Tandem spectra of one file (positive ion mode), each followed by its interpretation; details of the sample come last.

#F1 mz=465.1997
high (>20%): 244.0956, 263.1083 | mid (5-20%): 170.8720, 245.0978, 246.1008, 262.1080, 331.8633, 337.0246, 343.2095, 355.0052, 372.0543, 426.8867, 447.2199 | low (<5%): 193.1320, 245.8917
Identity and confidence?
Tentatively N-methylcorydaldine, COc1cc2c(cc1OC)C(=O)N(C)CC2 (C12H15NO3, [2M+Na]+). Likely class: Isoquinolines and derivatives. This ion alone may not settle the call. Estimated probability 0.55. Eluted at 3.7 min.
Peak assignments: 263.1083: C18H15O2+

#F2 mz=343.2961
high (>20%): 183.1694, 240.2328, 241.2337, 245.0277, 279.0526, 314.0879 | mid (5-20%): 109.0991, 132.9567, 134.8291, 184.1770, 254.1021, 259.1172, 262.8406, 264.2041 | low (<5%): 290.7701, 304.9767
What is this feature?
The ion is C19H39N2O3+. Some main peaks are unassigned, so the spectrum may be mixed. Eluted at 4.9 min.

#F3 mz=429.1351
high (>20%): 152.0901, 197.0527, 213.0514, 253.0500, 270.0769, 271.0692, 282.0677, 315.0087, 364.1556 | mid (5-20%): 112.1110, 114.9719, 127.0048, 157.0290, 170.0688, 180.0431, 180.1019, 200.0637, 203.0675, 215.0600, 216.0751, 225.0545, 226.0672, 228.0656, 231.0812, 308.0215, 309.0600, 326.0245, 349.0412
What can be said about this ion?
Formula candidates: C19H26KN4O3S+ (score 0.71, explains 96%). If right, neutral C19H26N4O3S, [M+K]+. If C19H26KN4O3S+: fragment formulas: 326.0245 C15H13KNO3S+, 309.0600 C14H14KN4S+, 271.0692 C13H16KN2S+, 228.0656 C13H10NO3+, 197.0527 C7H14KN2S+, 180.1019 C10H14NO2+, 170.0688 C5H13KN3O+, 112.1110 C7H14N+. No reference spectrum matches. Eluted at 4.8 min.

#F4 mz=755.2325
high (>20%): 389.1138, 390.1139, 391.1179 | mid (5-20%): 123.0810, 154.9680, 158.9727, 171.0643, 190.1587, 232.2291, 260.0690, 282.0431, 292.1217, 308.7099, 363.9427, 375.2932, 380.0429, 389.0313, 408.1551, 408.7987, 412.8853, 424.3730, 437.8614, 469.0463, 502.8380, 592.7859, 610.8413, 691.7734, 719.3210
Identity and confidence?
Likely COc1cccc(NC(=O)C2CCC(=O)N2C2OC(=O)c3ccccc32)c1 or a close isomer (C20H18N2O5, [2M+Na]+). Likely class: Carboxylic acids and derivatives. This ion alone may not settle the call. Estimated probability 0.76. Eluted at 4.1 min.
Peak assignments: 123.0810: C8H11O+

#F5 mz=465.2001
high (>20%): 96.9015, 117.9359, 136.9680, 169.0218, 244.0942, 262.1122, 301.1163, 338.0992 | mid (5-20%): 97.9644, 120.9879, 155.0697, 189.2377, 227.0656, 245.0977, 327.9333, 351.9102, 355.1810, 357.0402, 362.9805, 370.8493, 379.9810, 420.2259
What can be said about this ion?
Tentatively N-methylcorydaldine, COc1cc2c(cc1OC)C(=O)N(C)CC2 (C12H15NO3, [2M+Na]+). Likely class: Isoquinolines and derivatives. This ion alone may not settle the call. Estimated probability 0.55. Eluted at 3.8 min.
Peak assignments: 244.0942: C12H15NNaO3+; 169.0218: C4H6N2NaO4+

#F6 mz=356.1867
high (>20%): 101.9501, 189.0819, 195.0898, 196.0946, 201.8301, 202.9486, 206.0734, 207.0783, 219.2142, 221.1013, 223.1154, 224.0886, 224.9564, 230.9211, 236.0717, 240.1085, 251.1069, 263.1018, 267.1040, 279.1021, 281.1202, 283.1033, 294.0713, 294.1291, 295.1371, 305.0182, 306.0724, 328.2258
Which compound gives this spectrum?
Best ion formula, uncertain: C21H26NO4+. Some main peaks are unassigned, so the spectrum may be mixed. Eluted at 4.1 min.

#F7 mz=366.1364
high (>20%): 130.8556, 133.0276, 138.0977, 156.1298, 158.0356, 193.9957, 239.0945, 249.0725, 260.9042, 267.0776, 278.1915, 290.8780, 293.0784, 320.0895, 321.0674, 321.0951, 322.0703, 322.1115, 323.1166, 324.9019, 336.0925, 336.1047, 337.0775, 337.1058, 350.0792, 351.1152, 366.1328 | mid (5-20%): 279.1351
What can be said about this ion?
The ion is C21H20NO5+. A better scan would help confirm this. Eluted at 3.9 min.

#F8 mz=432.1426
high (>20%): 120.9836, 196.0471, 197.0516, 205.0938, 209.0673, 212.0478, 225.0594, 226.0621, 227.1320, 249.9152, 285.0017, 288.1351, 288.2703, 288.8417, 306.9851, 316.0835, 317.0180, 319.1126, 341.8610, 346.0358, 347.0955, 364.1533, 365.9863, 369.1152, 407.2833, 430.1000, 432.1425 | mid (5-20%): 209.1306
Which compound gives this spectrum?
Tentatively O=C(COc1ccc2c(c1)oc(=O)c1ccccc12)NCC1CCC(C(=O)O)CC1 (C23H23NO6, [M+Na]+). Likely class: Coumarins and derivatives. This ion alone may not settle the call. Estimated probability 0.55. Eluted at 4.7 min.
Peak assignments: 432.1425: precursor; 347.0955: C21H15O5+ (C2H8NNaO lost); 346.0358: C17H9NNaO6+ (C6H14 lost); 288.1351: C18H19NNaO+ (C5H4O5 lost); 226.0621: C15H9NNa+

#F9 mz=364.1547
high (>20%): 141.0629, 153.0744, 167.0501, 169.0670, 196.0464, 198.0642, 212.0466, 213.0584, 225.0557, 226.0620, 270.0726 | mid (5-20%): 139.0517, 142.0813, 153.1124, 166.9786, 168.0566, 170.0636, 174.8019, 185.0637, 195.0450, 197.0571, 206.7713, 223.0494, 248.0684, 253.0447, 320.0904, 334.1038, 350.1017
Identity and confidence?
Best ion formula, uncertain: C22H22NO4+. Some main peaks are unassigned, so the spectrum may be mixed. Eluted at 4.7 min.

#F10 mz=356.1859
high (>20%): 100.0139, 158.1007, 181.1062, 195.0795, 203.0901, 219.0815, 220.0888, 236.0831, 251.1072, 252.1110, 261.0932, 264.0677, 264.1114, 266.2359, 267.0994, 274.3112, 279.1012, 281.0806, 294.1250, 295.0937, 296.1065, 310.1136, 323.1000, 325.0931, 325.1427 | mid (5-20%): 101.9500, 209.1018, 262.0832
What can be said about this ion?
The ion is C21H26NO4+. Some main peaks are unassigned, so the spectrum may be mixed. Eluted at 3.7 min.

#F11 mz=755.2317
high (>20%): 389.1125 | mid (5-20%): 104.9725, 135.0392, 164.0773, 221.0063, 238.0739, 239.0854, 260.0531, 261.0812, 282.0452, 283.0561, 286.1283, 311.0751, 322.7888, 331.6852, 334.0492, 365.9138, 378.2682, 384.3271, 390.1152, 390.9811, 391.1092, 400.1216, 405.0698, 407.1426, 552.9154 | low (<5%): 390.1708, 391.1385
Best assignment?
Likely COc1cccc(NC(=O)C2CCC(=O)N2C2OC(=O)c3ccccc32)c1 or a close isomer (C20H18N2O5, [2M+Na]+). Likely class: Carboxylic acids and derivatives. This ion alone may not settle the call. Estimated probability 0.74. Eluted at 4.1 min.
Peak assignments: 135.0392: C3H7N2O4+

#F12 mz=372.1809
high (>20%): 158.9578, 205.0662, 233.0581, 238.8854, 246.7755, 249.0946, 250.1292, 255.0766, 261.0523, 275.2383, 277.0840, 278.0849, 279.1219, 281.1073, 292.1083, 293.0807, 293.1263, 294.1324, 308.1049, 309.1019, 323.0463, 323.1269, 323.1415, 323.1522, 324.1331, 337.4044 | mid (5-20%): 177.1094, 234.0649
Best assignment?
Best ion formula, uncertain: C21H26NO5+. Some main peaks are unassigned, so the spectrum may be mixed. Eluted at 3.7 min.

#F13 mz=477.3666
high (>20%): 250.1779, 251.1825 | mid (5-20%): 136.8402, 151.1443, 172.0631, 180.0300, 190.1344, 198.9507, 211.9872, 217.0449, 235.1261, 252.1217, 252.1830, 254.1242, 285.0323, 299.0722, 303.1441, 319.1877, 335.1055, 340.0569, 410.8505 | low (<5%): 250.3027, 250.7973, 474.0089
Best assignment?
Formula candidates: C28H49N2O4+ (score 0.15, explains 52%). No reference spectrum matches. Eluted at 4.8 min.

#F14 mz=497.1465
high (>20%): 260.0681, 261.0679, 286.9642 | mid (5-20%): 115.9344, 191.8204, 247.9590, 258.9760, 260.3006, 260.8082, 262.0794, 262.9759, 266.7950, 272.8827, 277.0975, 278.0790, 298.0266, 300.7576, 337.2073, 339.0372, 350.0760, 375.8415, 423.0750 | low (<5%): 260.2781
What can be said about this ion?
Tentatively Viridicatin, Oc1nc2ccccc2c(-c2ccccc2)c1O (C15H11NO2, [2M+Na]+). Likely class: Quinolines and derivatives. This ion alone may not settle the call. Estimated probability 0.60. Eluted at 4.1 min.
Peak assignments: 350.0760: C21H13NNaO3+ (C9H9NO lost); 260.0681: C15H11NNaO2+

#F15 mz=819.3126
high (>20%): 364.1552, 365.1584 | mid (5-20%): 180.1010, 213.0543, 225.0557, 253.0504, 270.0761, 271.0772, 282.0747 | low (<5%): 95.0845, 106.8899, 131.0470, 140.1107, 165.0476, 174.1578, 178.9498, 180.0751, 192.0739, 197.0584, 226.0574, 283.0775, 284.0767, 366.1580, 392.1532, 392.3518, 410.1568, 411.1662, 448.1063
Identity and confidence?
Tentatively O=C(COc1ccc2c(c1)oc(=O)c1ccccc12)NCC1CCC(C(=O)O)CC1 (C23H23NO6, [2M+H]+). This ion alone may not settle the call. Estimated probability 0.51. Eluted at 4.7 min.
Peak assignments: 364.1552: C22H22NO4+; 270.0761: C15H12NO4+; 253.0504: C15H9O4+; 225.0557: C14H9O3+; 213.0543: C13H9O3+; 180.1010: C10H14NO2+

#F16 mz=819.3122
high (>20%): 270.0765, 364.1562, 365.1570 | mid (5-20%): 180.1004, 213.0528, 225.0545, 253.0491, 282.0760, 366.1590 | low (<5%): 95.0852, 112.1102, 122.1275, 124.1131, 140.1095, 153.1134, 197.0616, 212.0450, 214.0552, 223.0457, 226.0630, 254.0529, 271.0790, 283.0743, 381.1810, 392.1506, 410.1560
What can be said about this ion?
[2M+H]+ of C23H23NO6; a weak lead is O=C(COc1ccc2c(c1)oc(=O)c1ccccc12)NCC1CCC(C(=O)O)CC1 or something close to it. This ion alone may not settle the call. Estimated probability 0.53. Eluted at 4.7 min.
Peak assignments: 364.1562: C22H22NO4+; 282.0760: C16H12NO4+; 270.0765: C15H12NO4+; 225.0545: C14H9O3+

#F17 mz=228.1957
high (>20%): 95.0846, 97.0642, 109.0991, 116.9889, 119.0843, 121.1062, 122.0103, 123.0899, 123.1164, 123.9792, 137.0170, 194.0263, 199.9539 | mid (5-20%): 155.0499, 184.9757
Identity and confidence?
Best ion formula, uncertain: C13H26NO2+. Some main peaks are unassigned, so the spectrum may be mixed. Eluted at 4.8 min.

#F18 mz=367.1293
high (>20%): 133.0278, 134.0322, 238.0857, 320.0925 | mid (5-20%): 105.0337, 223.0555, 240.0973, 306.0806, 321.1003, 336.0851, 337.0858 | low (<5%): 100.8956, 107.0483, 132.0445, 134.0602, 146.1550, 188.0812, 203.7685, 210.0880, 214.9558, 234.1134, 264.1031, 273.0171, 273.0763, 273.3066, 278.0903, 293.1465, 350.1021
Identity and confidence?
Tentatively COc1cccc(NC(=O)C2CCC(=O)N2C2OC(=O)c3ccccc32)c1 (C20H18N2O5, [M+H]+). Likely class: Carboxylic acids and derivatives. Estimated probability 0.52. Eluted at 4.1 min.
Peak assignments: 336.0851: C19H14NO5+ (CH5N lost); 320.0925: C19H14NO4+ (CH5NO lost); 306.0806: C18H12NO4+ (C2H7NO lost); 264.1031: C17H14NO2+ (C3H5NO3 lost); 238.0857: C15H12NO2+ (C5H7NO3 lost); 133.0278: C8H5O2+; 105.0337: C7H5O+
Ranked candidates for C20H18N2O5 [M+H]+: COc1cccc(NC(=O)C2CCC(=O)N2C2OC(=O)c3ccccc32)c1 0.52; COc1ccc(NC(=O)C2CCC(=O)N2C2OC(=O)c3ccccc32)cc1 0.15; COc1ccccc1NC(=O)C1CCC(=O)N1C1OC(=O)c2ccccc21 (in silico) 0.04; something else 0.29

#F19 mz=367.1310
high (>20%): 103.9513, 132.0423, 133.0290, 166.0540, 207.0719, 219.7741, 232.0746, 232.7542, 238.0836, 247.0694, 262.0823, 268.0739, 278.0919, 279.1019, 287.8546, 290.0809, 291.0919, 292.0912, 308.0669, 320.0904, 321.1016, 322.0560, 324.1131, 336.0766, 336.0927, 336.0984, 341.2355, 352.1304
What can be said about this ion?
Likely COc1cccc(NC(=O)C2CCC(=O)N2C2OC(=O)c3ccccc32)c1 or a close isomer (C20H18N2O5, [M+H]+). Likely class: Carboxylic acids and derivatives. A better scan would help confirm this. Estimated probability 0.71. Eluted at 3.9 min.
Peak assignments: 320.0904: C19H14NO4+ (CH5NO lost); 290.0809: C18H12NO3+ (C2H7NO2 lost); 279.1019: C18H15O3+ (C2H4N2O2 lost); 247.0694: C12H11N2O4+ (C8H8O lost); 232.0746: C16H10NO+ (C4H9NO4 lost); 133.0290: C8H5O2+
Ranked candidates for C20H18N2O5 [M+H]+: COc1cccc(NC(=O)C2CCC(=O)N2C2OC(=O)c3ccccc32)c1 0.42; COc1ccc(NC(=O)C2CCC(=O)N2C2OC(=O)c3ccccc32)cc1 0.12; COc1ccccc1NC(=O)C1CCC(=O)N1C1OC(=O)c2ccccc21 (in silico) 0.03; something else 0.43

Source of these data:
MS platform: maXis
Sample: material: natural product library compound MLS001139239; method: Bruker maXis qTOF, positive ESI, C18 reversed phase LC-MS/MS; run type: standard
Project: NIH Natural Products Library
